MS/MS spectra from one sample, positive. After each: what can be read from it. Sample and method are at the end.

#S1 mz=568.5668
strong (>30%): 300.289 [C18H38NO2+] 282.280 [C18H36NO+]
medium (5-30%): 566.642 566.586 565.637 534.604 354.375 [C23H48NO+] 328.356 [C21H46NO+] 327.343 312.323 312.272 311.307 310.311 [C20H40NO+] 301.294 270.286 264.276 233.235 95.086 [C7H11+]
Ion formula probably C36H74NO3+. It comes off at 11.9 min.

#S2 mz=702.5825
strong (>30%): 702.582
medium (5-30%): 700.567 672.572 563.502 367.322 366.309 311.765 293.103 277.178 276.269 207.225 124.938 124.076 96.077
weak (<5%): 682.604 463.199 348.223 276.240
Mass differences fit CH2O to 672.572. No confident formula. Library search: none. It comes off at 12.0 min.

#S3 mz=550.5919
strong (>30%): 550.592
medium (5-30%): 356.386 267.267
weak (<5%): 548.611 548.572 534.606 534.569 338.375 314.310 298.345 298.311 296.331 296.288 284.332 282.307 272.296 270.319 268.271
Ion formula probably C37H76NO+. A better scan would help confirm this. It comes off at 12.0 min.

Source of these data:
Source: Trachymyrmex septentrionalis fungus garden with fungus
MS platform: maXis
Extract: dichloromethane-methanol 2:1
Material: fungus garden
Strain: JKS1884
Method: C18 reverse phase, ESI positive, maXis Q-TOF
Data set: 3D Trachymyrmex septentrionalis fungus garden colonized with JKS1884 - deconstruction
